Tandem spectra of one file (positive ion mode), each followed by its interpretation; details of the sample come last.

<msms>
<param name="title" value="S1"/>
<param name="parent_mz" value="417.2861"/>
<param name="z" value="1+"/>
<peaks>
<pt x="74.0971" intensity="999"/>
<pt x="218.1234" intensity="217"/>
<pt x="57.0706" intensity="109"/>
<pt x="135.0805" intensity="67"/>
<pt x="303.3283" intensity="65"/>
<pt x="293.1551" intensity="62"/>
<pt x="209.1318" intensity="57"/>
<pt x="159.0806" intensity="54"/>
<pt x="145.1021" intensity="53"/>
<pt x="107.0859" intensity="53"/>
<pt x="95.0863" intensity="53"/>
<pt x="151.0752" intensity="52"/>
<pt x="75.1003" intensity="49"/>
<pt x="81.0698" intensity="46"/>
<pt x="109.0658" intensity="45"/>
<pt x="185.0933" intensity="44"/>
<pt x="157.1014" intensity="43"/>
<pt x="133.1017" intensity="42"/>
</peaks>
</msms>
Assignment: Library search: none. Ranked ion formulas (unconfirmed): C23H37N4O3+ (score 0.26, explains 52%). By mass alone: 159.0806 C11H11O+, 145.1021 C11H13+, 135.0805 C9H11O+, 107.0859 C8H11+, 95.0863 C7H11+, 74.0971 C4H12N+. Retention 6.9 min.

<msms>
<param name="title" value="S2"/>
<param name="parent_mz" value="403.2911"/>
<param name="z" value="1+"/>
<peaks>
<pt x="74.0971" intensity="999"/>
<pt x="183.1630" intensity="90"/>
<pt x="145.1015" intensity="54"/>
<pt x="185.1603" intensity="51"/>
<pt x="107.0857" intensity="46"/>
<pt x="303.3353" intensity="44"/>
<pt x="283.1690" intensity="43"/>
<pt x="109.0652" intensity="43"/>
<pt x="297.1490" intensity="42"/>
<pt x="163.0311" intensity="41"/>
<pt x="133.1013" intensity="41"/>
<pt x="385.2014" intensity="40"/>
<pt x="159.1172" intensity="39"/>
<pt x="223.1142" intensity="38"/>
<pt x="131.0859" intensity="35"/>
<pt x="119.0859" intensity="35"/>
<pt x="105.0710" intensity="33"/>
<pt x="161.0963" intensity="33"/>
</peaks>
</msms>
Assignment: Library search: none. Formula: undetermined. By mass alone: 145.1015 C11H13+, 74.0971 C4H12N+. Retention 6.9 min.

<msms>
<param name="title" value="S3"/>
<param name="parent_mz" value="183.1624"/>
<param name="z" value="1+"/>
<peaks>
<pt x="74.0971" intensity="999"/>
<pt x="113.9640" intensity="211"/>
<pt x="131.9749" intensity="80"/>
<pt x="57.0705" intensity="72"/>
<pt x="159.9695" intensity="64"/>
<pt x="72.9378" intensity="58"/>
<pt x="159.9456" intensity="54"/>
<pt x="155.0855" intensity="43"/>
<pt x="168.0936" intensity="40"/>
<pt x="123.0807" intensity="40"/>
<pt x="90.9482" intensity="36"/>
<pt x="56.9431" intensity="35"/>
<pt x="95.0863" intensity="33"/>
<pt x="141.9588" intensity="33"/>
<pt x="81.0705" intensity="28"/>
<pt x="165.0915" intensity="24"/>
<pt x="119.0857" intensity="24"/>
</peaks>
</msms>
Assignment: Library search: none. Formula: undetermined. By mass alone: 74.0971 C4H12N+. Retention 6.9 min.

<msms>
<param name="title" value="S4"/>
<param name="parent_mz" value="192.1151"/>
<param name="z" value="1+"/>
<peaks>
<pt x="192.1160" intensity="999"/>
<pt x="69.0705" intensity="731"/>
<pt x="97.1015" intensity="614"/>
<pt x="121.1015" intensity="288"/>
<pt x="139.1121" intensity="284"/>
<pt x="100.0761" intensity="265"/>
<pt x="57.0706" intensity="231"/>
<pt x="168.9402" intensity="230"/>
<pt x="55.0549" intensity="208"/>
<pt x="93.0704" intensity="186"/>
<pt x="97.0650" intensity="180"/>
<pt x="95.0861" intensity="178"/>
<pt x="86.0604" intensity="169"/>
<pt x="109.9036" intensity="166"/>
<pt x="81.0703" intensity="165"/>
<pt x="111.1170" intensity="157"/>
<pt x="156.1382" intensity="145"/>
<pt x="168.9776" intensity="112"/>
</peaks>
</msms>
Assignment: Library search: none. Formula: undetermined. Neutral losses: HCl to 156.1382. By mass alone: 139.1121 C9H15O+, 121.1015 C9H13+, 111.1170 C8H15+, 100.0761 C5H10NO+, 97.1015 C7H13+, 97.0650 C6H9O+, 95.0861 C7H11+, 93.0704 C7H9+, 86.0604 C4H8NO+, 81.0703 C6H9+, 69.0705 C5H9+. Retention 6.9 min.

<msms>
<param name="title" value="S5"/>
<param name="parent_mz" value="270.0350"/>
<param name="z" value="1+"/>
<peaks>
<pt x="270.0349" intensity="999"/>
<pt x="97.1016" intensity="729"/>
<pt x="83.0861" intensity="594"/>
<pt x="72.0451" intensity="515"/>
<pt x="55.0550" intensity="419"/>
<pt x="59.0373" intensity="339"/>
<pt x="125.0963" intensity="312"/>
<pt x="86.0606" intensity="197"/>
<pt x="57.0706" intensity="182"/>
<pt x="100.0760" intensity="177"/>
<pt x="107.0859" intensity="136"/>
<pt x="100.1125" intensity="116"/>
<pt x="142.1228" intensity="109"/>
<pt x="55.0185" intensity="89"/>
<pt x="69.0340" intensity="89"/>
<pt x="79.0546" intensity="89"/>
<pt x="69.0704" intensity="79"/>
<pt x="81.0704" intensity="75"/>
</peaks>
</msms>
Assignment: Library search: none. Ranked ion formulas (unconfirmed): C12H13ClNO2S+ (score 0.80, explains 70%). Top candidate: [M+H]+ of C12H12ClNO2S. If C12H13ClNO2S+: fragment formulas: 107.0859 C8H11+, 100.0760 C5H10NO+, 86.0606 C4H8NO+, 83.0861 C6H11+, 81.0704 C6H9+, 79.0546 C6H7+, 72.0451 C3H6NO+, 69.0704 C5H9+, 69.0340 C4H5O+, 57.0706 C4H9+, 55.0550 C4H7+, 55.0185 C3H3O+. Retention 6.9 min.

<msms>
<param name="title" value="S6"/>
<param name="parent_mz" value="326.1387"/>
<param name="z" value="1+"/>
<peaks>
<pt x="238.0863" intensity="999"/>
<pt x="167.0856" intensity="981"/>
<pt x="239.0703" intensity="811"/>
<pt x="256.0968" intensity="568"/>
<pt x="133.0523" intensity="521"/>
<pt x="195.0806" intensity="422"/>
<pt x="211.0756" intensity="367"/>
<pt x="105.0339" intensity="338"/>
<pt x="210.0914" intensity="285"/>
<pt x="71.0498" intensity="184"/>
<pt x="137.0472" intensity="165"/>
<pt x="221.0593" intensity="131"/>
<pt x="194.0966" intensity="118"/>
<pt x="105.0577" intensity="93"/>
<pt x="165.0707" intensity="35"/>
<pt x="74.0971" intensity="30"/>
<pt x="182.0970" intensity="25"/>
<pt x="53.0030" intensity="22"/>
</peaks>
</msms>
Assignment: C19H20NO4+; most likely C19H19NO4 as [M+H]+. No structure assigned. Retention 7.0 min.
Fragment ions: 71.0498 C4H7O+; 105.0339 C7H5O+; 133.0523 C8H7NO+•; 137.0472 C7H7NO2+•; 167.0856 C13H11+; 194.0966 C14H12N+; 195.0806 C14H11O+; 210.0914 C14H12NO+; 211.0756 C14H11O2+; 238.0863 C15H12NO2+; 239.0703 C15H11O3+; 256.0968 C15H14NO3+

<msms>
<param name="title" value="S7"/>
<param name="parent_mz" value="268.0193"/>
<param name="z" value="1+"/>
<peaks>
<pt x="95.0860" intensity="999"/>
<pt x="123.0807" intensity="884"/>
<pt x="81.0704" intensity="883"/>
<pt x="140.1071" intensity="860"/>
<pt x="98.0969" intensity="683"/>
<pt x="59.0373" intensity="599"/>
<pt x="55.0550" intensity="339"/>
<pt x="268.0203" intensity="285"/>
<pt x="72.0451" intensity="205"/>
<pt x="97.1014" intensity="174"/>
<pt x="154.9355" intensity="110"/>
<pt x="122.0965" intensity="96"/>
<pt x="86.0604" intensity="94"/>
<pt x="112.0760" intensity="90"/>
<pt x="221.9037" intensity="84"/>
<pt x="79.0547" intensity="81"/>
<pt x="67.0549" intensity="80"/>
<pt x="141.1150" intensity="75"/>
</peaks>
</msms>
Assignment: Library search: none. Ranked ion formulas (unconfirmed): C12H11ClNO2S+ (score 0.77, explains 49%). Top candidate: [M+H]+ of C12H10ClNO2S. If C12H11ClNO2S+: fragments: 86.0604 C4H8NO+, 81.0704 C6H9+, 79.0547 C6H7+, 72.0451 C3H6NO+, 67.0549 C5H7+, 55.0550 C4H7+. Retention 7.0 min.

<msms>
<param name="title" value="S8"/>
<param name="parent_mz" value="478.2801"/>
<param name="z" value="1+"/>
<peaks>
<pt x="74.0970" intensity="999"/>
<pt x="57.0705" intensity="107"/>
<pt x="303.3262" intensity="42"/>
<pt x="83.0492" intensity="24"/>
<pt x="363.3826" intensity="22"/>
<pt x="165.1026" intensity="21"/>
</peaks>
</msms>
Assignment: Best ion formula, uncertain: C26H40NO7+. A better scan would help confirm this. Retention 7.0 min.
Fragment ions: 57.0705 C4H9+; 74.0970 C4H12N+

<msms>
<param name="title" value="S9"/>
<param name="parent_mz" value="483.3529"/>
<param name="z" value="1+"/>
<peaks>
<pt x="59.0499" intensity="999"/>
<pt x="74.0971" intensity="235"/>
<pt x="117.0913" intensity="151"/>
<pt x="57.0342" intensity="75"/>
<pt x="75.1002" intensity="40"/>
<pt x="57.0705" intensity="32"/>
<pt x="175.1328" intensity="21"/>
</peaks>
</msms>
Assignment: Likely PPG (8), CC(O)COC(C)COC(C)COC(C)COC(C)COC(C)COC(C)COC(C)CO or a close isomer (C24H50O9, [M+H]+). Retention 7.0 min.
Fragment ions: 57.0342 C3H5O+; 59.0499 C3H7O+; 117.0913 C6H13O2+
Ranked candidates for C24H50O9 [M+H]+: PPG (8), CC(O)COC(C)COC(C)COC(C)COC(C)COC(C)COC(C)COC(C)CO 0.43; CC(O)COC(C)COC(C)COC(C)COCC(C)OCC(C)OCC(C)OCC(C)O 0.06; not listed 0.51

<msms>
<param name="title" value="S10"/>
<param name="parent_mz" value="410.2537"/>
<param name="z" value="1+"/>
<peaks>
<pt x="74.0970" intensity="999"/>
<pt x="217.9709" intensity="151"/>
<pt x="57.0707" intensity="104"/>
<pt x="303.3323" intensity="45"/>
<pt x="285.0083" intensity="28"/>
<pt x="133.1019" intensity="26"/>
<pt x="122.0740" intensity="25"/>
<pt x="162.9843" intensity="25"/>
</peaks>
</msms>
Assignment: Best ion formula, uncertain: C22H36NO6+. Retention 7.1 min.
Fragment ions: 57.0707 C4H9+; 74.0970 C4H12N+
Ranked candidates for C22H35NO6 [M+H]+: CCCCNC(=O)C1OC2OC3(CCCCC3)OC2C2OC3(CCCCC3)OC12 0.25; not listed 0.75

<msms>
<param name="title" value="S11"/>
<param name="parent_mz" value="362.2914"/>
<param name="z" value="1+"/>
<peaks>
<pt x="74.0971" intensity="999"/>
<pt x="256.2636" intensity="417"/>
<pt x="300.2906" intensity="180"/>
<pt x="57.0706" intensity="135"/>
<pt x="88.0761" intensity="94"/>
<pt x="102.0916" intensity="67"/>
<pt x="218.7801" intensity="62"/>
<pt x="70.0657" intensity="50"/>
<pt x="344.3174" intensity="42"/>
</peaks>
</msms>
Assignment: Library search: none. Formula: undetermined. By mass alone: 102.0916 C5H12NO+, 88.0761 C4H10NO+, 74.0971 C4H12N+. Retention 7.1 min.

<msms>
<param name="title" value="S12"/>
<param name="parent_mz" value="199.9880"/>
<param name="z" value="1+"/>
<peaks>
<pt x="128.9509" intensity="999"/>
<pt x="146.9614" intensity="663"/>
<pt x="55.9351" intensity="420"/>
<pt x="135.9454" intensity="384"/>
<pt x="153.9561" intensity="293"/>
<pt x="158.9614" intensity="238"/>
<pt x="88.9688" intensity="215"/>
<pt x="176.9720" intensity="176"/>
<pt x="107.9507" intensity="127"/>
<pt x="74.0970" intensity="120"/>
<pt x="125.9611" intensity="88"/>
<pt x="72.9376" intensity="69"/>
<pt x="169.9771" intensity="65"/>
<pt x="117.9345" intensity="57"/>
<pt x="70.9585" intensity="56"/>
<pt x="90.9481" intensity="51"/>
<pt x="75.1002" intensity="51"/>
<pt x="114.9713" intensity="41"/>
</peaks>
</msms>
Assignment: Reads as inorganic or metal-containing ion. Retention 7.1 min.

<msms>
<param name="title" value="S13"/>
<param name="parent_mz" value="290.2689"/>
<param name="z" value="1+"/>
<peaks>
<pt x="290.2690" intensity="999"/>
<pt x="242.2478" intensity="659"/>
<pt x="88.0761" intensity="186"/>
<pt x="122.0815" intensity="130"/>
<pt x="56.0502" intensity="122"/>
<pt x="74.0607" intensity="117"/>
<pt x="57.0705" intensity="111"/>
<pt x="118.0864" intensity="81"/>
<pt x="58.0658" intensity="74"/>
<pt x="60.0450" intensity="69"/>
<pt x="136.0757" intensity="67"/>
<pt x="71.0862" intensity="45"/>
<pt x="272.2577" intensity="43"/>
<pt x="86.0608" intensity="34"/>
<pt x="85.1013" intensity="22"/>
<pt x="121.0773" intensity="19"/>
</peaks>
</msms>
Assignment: C16H36NO3+; most likely C16H35NO3 as [M+H]+. No structure assigned. Likely class: Organonitrogen compounds. Retention 7.1 min.
Fragment ions: 56.0502 C3H6N+; 57.0705 C4H9+; 58.0658 C3H8N+; 60.0450 C2H6NO+; 71.0862 C5H11+; 74.0607 C3H8NO+; 86.0608 C4H8NO+; 88.0761 C4H10NO+; 118.0864 C5H12NO2+; 122.0815 C4H12NO3+; 242.2478 C15H32NO+; 290.2690 C16H36NO3+ (precursor)
Ranked candidates for C16H35NO3 [M+H]+: N,N-bis(2-hydroxyethyl)dodecan-1-amine oxide, CCCCCCCCCCCC[N+]([O-])(CCO)CCO 0.49; not listed 0.51

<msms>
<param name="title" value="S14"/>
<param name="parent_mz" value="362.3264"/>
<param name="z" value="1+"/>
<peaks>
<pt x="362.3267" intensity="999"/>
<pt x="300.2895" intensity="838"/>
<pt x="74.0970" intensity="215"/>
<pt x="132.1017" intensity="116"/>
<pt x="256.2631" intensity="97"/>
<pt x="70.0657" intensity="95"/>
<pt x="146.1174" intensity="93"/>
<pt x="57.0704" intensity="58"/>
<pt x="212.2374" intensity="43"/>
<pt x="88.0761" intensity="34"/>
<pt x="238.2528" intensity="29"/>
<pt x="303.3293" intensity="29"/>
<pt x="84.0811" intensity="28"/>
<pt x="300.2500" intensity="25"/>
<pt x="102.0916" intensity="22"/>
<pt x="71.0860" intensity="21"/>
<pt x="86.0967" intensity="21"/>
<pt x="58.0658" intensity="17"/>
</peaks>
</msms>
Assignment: Ion formula C20H44NO4+; adduct and structure open. Retention 7.1 min.

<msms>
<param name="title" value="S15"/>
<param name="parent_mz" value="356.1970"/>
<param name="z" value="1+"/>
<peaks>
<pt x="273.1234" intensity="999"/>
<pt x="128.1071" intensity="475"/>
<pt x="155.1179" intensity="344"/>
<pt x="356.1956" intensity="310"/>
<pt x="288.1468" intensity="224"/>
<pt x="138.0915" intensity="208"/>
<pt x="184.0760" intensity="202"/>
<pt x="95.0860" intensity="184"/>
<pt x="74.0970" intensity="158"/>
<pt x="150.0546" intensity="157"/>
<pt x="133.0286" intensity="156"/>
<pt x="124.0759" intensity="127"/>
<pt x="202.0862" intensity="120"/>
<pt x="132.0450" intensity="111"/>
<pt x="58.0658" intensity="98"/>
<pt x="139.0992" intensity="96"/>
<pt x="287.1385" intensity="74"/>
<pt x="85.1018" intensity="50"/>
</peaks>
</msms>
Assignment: Best ion formula, uncertain: C20H26N3O3+. Retention 7.1 min.
Fragment ions: 58.0658 C3H8N+; 74.0970 C4H12N+; 85.1018 C6H13+; 95.0860 C7H11+; 124.0759 C7H10NO+; 128.1071 C7H14NO+; 132.0450 C8H6NO+; 133.0286 C8H5O2+; 138.0915 C8H12NO+; 150.0546 C8H8NO2+; 155.1179 C8H15N2O+; 184.0760 C12H10NO+; 202.0862 C12H12NO2+; 273.1234 C15H17N2O3+; 288.1468 C16H20N2O3+•; 356.1956 C20H26N3O3+ (precursor)

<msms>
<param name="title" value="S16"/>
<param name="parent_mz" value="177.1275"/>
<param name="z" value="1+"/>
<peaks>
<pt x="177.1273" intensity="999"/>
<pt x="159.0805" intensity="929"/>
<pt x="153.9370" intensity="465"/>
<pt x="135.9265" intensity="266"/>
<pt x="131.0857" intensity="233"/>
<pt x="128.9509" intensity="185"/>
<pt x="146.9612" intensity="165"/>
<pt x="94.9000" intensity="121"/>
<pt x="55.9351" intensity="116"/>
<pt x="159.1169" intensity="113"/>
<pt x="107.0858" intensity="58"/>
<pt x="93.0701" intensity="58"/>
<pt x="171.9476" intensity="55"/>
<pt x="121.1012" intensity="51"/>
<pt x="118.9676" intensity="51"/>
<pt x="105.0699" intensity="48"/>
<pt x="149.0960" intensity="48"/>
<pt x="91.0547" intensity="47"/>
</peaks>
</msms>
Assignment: C12H17O+; most likely C12H16O as [M+H]+. No structure assigned. Much of the strong signal is not assigned to this ion. Retention 7.1 min.

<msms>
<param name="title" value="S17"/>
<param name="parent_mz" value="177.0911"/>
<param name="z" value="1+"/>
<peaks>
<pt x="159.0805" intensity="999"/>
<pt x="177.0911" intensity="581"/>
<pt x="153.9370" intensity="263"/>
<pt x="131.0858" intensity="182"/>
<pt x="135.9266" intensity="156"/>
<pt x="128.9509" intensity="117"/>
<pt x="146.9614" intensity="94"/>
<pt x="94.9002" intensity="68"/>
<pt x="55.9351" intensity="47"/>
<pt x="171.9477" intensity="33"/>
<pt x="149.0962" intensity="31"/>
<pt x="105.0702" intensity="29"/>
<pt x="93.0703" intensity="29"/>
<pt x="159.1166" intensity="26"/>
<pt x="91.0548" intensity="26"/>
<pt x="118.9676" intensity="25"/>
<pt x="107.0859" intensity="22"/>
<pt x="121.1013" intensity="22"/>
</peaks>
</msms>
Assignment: C11H13O2+; most likely C11H12O2 as [M+H]+. No structure assigned. Retention 7.1 min.
Fragment ions: 131.0858 C10H11+; 159.0805 C11H11O+; 177.0911 C11H13O2+ (precursor)

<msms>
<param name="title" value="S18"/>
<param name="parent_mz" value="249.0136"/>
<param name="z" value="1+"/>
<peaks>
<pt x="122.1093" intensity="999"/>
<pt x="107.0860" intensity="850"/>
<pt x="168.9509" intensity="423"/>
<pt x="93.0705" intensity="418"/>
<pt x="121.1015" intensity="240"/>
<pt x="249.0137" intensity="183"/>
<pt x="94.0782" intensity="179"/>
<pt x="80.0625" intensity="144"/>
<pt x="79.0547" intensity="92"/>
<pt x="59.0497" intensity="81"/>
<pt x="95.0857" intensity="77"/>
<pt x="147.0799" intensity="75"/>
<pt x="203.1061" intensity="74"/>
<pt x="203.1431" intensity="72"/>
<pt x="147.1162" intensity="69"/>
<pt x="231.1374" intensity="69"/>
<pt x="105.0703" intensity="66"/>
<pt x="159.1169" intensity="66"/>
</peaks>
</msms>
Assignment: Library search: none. Formula: undetermined. Retention 7.1 min.

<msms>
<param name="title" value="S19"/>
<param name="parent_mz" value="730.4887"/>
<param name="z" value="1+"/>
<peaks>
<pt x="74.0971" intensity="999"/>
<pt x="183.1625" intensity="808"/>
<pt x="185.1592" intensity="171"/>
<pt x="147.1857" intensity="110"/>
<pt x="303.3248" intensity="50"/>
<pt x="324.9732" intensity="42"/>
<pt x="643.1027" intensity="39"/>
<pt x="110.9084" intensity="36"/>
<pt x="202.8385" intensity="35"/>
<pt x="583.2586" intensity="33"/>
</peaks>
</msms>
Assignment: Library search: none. Ranked ion formulas (unconfirmed): C42H68NO9+ (score 0.38, explains 50%). By mass alone: 74.0971 C4H12N+. Retention 7.1 min.

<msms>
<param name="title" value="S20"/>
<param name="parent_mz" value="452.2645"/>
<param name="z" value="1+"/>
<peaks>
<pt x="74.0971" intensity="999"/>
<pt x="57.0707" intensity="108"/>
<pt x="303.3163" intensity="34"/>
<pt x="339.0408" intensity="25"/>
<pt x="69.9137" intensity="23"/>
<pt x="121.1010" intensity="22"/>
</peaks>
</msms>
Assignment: Best ion formula, uncertain: C24H38NO7+. A better scan would help confirm this. Retention 7.2 min.
Fragment ions: 57.0707 C4H9+; 74.0971 C4H12N+

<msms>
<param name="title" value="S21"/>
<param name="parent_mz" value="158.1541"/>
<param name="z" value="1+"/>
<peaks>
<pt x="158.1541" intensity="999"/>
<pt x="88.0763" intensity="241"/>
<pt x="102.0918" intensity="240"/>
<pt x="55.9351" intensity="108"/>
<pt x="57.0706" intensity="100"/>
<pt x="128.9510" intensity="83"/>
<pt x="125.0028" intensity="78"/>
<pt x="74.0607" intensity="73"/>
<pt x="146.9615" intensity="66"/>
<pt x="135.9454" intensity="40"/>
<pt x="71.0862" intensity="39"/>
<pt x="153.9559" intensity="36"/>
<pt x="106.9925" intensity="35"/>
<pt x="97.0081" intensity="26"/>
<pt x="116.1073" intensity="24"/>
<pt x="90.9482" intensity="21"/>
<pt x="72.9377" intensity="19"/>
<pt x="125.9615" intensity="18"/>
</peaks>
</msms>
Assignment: C9H20NO+; most likely C9H19NO as [M+H]+. No structure assigned. A better scan would help confirm this. Retention 7.2 min.
Fragment ions: 57.0706 C4H9+; 71.0862 C5H11+; 74.0607 C3H8NO+; 88.0763 C4H10NO+; 102.0918 C5H12NO+; 116.1073 C6H14NO+; 158.1541 C9H20NO+ (precursor)
Ranked candidates for C9H19NO [M+H]+: Nonanamide, CCCCCCCCC(N)=O 0.37; not listed 0.63

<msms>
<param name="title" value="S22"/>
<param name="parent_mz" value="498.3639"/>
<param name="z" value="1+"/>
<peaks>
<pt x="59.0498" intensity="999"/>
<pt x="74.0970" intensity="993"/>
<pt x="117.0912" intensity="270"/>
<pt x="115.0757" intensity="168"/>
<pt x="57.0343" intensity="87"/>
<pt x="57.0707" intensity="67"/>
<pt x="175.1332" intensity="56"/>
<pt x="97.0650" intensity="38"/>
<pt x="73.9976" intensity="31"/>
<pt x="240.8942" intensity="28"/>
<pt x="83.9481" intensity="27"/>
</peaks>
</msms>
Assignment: Best ion formula, uncertain: C24H52NO9+. This spectrum alone may not be enough to confirm it. Retention 7.2 min.
Fragment ions: 57.0343 C3H5O+; 57.0707 C4H9+; 59.0498 C3H7O+; 115.0757 C6H11O2+; 117.0912 C6H13O2+; 175.1332 C9H19O3+

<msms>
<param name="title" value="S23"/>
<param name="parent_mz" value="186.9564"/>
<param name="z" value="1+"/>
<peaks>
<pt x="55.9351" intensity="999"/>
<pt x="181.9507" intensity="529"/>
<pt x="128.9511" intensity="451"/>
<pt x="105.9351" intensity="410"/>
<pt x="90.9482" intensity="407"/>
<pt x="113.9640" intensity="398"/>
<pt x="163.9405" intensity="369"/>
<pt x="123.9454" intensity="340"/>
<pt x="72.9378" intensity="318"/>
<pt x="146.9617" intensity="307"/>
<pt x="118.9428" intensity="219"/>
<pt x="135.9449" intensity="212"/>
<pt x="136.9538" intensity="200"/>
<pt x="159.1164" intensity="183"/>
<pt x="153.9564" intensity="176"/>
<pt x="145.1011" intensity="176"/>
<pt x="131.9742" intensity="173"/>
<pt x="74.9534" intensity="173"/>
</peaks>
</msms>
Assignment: Reads as inorganic or metal-containing ion. Retention 7.2 min.

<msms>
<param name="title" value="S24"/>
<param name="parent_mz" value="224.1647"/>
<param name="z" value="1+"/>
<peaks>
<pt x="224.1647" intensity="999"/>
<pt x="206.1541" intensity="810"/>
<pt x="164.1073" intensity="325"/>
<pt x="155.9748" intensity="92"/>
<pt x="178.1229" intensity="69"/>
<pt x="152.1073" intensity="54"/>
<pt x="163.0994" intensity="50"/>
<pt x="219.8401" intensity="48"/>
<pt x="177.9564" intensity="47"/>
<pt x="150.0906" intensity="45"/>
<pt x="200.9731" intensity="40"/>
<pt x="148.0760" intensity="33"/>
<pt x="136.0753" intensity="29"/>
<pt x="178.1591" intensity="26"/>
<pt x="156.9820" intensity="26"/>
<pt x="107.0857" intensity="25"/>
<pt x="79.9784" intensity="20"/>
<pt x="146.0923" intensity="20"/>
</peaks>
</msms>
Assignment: C13H22NO2+; most likely C13H21NO2 as [M+H]+. No structure assigned. Retention 7.3 min.
Fragment ions: 152.1073 C9H14NO+; 164.1073 C10H14NO+; 178.1229 C11H16NO+; 206.1541 C13H20NO+; 224.1647 C13H22NO2+ (precursor)

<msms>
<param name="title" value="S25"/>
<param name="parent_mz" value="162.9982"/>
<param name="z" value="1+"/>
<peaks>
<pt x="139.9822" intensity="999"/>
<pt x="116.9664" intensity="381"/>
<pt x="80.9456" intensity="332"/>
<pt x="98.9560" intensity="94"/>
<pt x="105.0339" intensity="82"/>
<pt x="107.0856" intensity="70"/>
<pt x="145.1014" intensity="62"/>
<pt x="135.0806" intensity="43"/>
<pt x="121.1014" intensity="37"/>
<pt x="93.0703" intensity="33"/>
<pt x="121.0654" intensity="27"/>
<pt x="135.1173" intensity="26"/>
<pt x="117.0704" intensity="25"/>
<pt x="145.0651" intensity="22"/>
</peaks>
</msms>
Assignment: Reads as inorganic or metal-containing ion. A better scan would help confirm this. Retention 7.3 min.

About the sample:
Source given for the study: environmental samples
Acquired on: Q Exactive HF
Preparation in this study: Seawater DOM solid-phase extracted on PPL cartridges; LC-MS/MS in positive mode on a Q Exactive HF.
Material: seawater dissolved organic matter
Method: LC-MS/MS positive mode, Q Exactive HF
Setting: incubation experiment E2
Extract: PPL solid-phase extraction
Study: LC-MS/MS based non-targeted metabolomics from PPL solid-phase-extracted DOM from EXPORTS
Keywords: DOM, LC-MS/MS
